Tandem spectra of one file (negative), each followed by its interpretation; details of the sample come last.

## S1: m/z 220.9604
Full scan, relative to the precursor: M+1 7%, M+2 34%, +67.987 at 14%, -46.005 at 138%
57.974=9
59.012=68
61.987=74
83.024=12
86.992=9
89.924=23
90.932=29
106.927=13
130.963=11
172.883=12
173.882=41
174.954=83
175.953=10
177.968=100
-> Likely inorganic or metal-containing ion. (p = 0.80). Observed at 753 s. Energy setting: 24.

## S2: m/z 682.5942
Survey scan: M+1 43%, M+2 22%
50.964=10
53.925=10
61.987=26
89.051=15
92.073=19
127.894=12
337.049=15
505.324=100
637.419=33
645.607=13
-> Tentative composition C42H81ClNO3-. This ion alone may not settle the call. Much of the strong signal is not assigned to this ion. Observed at 779 s. Energy setting: 24.

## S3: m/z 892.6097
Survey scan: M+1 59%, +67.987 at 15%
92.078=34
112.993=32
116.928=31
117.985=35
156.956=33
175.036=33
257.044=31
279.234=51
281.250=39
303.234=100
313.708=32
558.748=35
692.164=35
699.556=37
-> C50H87NO10P-; most likely C48H84NO8P as [M+CH3COO]-. No structure assigned. Likely class: Glycerophospholipids. This scan alone may not settle the call. (p = 0.86). Observed at 761 s. Energy setting: 24.
Peaks: 699.556: C37H80O9P- loss of C13H7NO; 303.234: C20H31O2-; 281.250: C18H33O2-; 279.234: C18H31O2-; 257.044: C7H14O8P-

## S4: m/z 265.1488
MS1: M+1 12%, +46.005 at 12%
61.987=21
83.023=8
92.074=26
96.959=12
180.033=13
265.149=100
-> Tentative composition C12H25O4S-. Observed at 741 s. Energy setting: 24.

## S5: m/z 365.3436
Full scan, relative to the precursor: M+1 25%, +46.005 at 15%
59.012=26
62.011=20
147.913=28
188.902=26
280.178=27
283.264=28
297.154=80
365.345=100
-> Tentative composition C24H45O2-. Much of the strong signal is not assigned to this ion. Observed at 739 s. Energy setting: 24.

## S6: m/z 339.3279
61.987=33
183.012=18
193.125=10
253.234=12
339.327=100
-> Tentative composition C22H43O2-. The spectrum may be mixed. Observed at 746 s. Energy setting: 24.

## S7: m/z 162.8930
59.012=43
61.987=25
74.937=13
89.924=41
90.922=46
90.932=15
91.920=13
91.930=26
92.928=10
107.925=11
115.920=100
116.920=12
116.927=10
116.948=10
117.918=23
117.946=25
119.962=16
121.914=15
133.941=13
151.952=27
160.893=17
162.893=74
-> Likely inorganic or metal-containing ion. (p = 0.80). Observed at 751 s. Energy setting: 24.

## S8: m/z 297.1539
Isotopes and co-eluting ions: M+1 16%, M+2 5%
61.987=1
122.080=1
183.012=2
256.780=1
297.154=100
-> Composition C16H25O3S-; not identified further. This scan alone may not settle the call. Observed at 770 s. Energy setting: 24.

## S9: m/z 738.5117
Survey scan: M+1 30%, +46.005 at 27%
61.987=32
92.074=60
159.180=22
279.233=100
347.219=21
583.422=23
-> Tentative composition C41H73NO8P-. Observed at 737 s. Energy setting: 24.

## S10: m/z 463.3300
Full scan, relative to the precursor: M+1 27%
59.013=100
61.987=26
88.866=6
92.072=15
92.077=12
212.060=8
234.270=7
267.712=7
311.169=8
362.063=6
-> Tentative formulas, best first: C25H43N4O4-, score 0.09. Observed at 752 s. Energy setting: 24.

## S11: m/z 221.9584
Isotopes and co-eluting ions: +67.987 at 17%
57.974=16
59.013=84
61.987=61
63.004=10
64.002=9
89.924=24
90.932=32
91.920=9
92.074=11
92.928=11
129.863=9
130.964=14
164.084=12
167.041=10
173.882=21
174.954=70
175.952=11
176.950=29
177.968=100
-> Likely inorganic or metal-containing ion. (p = 0.80). Observed at 768 s. Energy setting: 24.

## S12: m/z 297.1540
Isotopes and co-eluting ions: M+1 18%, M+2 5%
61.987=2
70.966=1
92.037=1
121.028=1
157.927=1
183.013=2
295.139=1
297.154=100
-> Composition C16H25O3S-; not identified further. This scan alone may not settle the call. Observed at 737 s. Energy setting: 24.

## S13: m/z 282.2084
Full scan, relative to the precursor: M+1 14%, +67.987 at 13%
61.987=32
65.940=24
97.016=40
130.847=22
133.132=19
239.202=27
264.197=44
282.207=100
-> Tentative composition C16H28NO3-. Observed at 750 s. Energy setting: 24.

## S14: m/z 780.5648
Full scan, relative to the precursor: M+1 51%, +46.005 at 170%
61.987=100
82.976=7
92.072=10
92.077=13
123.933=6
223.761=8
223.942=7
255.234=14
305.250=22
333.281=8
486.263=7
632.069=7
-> Tentative composition C42H79NNaO10-. This ion alone may not settle the call. Observed at 740 s. Energy setting: 24.

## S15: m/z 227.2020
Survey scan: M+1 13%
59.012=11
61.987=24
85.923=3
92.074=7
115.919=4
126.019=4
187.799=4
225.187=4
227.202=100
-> Tentative composition C14H27O2-. May be an in-source fragment. Observed at 739 s. Energy setting: 24.

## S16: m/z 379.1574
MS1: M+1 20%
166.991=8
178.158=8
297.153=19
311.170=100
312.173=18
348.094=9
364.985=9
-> Tentative composition C18H28NaO5S-. This ion alone may not settle the call. (p = 0.74). Observed at 751 s. Energy setting: 24.
Peaks: 311.170: C17H27O3S- loss of CHNaO2; 297.153: C16H25O3S- loss of C2H3NaO2

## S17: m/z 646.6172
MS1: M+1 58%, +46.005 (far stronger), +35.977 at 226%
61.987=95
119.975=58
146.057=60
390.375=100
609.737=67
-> Tentative composition C42H80NO3-. Observed at 776 s. Energy setting: 24.

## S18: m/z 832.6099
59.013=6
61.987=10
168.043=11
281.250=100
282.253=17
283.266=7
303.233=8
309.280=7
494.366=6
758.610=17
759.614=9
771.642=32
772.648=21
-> C45H87NO10P-; most likely C44H86NO8P as [M+HCOO]-. No structure assigned. This scan alone may not settle the call. (p = 0.90) The spectrum may be mixed. Observed at 740 s. Energy setting: 24.
Peaks: 758.610: C43H85NO7P- loss of C2H2O3; 309.280: C20H37O2-; 303.233: C20H31O2-; 281.250: C18H33O2-; 168.043: C4H11NO4P-

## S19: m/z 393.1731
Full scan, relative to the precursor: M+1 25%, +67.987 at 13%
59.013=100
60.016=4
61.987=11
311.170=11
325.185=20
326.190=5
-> Tentative composition C19H30NaO5S-. This ion alone may not settle the call. Observed at 763 s. Energy setting: 24.

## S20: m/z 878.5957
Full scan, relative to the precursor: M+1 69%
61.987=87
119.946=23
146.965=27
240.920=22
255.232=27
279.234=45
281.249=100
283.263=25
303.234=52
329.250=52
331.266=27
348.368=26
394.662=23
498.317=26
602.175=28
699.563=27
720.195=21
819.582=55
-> Tentative composition C49H85NO10P-. Likely class: Glycerophospholipids. (p = 0.81). Observed at 775 s. Energy setting: 24.
Peaks: 819.582: C47H82NO8P-•; 699.563: C47H73NO3-•; 498.317: C30H45NO3P-; 303.234: C20H31O2-; 281.249: C18H33O2-; 279.234: C18H31O2-

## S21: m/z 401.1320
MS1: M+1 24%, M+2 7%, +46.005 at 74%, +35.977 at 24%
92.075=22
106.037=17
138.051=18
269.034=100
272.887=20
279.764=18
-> Tentative formulas, best first: C17H26N2O5PS-, score 0.27. Observed at 743 s. Energy setting: 24.

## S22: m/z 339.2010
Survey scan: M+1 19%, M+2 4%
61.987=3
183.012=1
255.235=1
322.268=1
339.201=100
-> Tentative composition C19H31O3S-. This scan alone may not settle the call. Observed at 736 s. Energy setting: 24.

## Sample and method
Source: Homo sapiens
Instrument: Thermo Q Exactive Orbitrap
Material: cultured cells
Strain: mobilized peripheral blood CD34+ cells
Sample: chromatography: Reversed phase; ACQUITY UPLC HSS T3 (150 x 2.1mm,1.8um); group: mPB-CD34+
Data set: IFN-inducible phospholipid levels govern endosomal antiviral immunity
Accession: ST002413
